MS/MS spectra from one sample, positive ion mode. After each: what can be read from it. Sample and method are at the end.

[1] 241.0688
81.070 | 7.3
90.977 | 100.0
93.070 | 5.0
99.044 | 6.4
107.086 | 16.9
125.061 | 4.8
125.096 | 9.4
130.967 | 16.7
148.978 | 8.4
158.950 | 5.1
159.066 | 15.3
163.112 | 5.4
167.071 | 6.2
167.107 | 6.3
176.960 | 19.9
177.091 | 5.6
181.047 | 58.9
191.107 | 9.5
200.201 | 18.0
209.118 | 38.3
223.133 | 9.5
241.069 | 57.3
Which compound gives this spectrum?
Precursor loses C2H4O2 to 181.047. Small ions: 107.086 C8H11+, 99.044 C5H7O2+, 81.070 C6H9+. Formula: undetermined. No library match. Elutes at 13.1 min.

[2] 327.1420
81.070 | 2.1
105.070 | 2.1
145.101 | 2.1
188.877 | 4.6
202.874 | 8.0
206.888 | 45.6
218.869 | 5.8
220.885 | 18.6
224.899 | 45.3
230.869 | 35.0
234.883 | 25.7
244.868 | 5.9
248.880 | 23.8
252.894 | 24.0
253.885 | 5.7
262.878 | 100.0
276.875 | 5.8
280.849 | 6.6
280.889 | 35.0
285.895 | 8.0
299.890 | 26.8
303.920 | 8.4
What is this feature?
Best ion formula, uncertain: C14H24NaO7+. This ion alone may not settle the call. Some main peaks are unassigned, so the spectrum may be mixed. Elutes at 13.1 min.

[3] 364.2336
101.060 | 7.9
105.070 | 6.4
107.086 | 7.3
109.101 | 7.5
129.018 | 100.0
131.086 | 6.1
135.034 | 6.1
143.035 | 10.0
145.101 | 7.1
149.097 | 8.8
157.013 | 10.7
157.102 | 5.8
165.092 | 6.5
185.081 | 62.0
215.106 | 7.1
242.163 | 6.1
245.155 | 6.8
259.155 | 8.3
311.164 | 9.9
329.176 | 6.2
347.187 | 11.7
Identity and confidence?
[M+NH4]+ of C17H30O7; a weak lead is CCCCOC(=O)CC(O)(CC(=O)OCCC)C(=O)OCCCC or something close to it. Estimated probability 0.50. Elutes at 13.4 min.
Chance of each structure for C17H30O7 [M+NH4]+: CCCCOC(=O)CC(O)(CC(=O)OCCC)C(=O)OCCCC (41%); CCCCOC(=O)CC(O)(CC(=O)OCCCC)C(=O)OCCC (in silico) (4%); CCCCOC(=O)CC(CC(=O)OC)(OCCCC)C(=O)OCC (4%); something else (51%)
Peaks: 259.155 = C13H23O5+; 245.155 = C16H21O2+; 185.081 = C9H13O4+; 157.102 = C12H13+; 157.013 = C6H5O5+; 149.097 = C10H13O+; 143.035 = C6H7O4+; 129.018 = C5H5O4+; 109.101 = C8H13+; 107.086 = C8H11+; 105.070 = C8H9+; 101.060 = C5H9O2+

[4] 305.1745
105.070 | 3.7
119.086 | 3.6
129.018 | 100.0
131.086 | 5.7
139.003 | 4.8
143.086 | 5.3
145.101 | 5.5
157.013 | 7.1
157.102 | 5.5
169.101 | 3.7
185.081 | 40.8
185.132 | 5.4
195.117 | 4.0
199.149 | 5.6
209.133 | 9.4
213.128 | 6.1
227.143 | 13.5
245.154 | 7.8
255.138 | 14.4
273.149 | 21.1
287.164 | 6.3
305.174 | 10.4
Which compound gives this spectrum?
Best ion formula, uncertain: C18H25O4+. This ion alone may not settle the call. Estimated probability 0.71. Elutes at 13.6 min.
Peaks: 305.174 = C18H25O4+ (precursor); 287.164 = C18H23O3+; 273.149 = C17H21O3+; 255.138 = C17H19O2+; 245.154 = C16H21O2+; 227.143 = C16H19O+; 213.128 = C15H17O+; 209.133 = C16H17+; 199.149 = C15H19+; 195.117 = C15H15+; 185.132 = C14H17+; 185.081 = C9H13O4+; 157.102 = C12H13+; 143.086 = C11H11+; 129.018 = C5H5O4+

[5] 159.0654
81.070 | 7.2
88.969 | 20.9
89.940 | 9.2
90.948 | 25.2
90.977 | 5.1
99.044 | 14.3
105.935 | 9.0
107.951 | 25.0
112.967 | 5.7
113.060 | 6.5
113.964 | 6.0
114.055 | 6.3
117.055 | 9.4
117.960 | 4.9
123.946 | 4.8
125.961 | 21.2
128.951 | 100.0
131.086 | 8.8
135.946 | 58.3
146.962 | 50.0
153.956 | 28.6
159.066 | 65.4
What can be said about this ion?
Likely inorganic or metal-containing ion. Estimated probability 0.80. Elutes at 13.6 min.

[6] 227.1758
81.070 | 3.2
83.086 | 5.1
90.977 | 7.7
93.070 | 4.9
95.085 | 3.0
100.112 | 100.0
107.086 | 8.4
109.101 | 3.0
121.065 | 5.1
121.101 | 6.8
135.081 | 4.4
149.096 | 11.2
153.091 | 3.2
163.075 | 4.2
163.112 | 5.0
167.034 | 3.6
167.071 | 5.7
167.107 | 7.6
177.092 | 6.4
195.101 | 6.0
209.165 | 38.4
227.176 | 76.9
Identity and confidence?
Best ion formula, uncertain: C12H23N2O2+. This scan alone may not settle the call. Estimated probability 0.84. Elutes at 13.8 min.
Peaks: 227.176 = C12H23N2O2+ (precursor); 209.165 = C12H21N2O+; 167.107 = C10H15O2+; 163.112 = C11H15O+; 149.096 = C10H13O+; 135.081 = C9H11O+; 121.101 = C9H13+; 121.065 = C8H9O+; 107.086 = C8H11+; 100.112 = C6H14N+; 93.070 = C7H9+; 83.086 = C6H11+

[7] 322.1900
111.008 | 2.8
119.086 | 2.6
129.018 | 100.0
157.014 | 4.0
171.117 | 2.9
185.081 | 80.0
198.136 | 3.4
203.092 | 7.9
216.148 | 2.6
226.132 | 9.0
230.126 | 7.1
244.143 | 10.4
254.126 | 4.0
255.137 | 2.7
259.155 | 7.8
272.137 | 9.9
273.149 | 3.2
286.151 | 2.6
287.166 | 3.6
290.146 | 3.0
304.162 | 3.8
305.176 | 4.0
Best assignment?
Precursor loses C6H6 to 244.143. Formula: undetermined. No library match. Elutes at 14.5 min.

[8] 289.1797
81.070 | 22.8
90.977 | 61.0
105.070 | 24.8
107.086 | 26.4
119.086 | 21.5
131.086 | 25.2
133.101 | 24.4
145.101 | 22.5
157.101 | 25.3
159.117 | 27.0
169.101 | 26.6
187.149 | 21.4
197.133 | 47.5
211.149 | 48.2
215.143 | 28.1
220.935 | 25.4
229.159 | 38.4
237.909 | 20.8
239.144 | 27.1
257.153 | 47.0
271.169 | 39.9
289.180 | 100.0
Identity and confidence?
Best ion formula, uncertain: C18H25O3+. Estimated probability 0.57. Elutes at 14.9 min.
Peaks: 289.180 = C18H25O3+ (precursor); 271.169 = C18H23O2+; 257.153 = C17H21O2+; 239.144 = C17H19O+; 229.159 = C16H21O+; 215.143 = C15H19O+; 211.149 = C16H19+; 197.133 = C15H17+; 187.149 = C14H19+; 169.101 = C13H13+; 159.117 = C12H15+; 157.101 = C12H13+; 133.101 = C10H13+; 119.086 = C9H11+; 107.086 = C8H11+; 105.070 = C8H9+; 81.070 = C6H9+

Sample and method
Source given for the study: environmental samples
Acquired on: Q Exactive
Extract: solid-phase extraction (PPL)
Material: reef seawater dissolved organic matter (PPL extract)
Setting: coral reef, Moorea
Data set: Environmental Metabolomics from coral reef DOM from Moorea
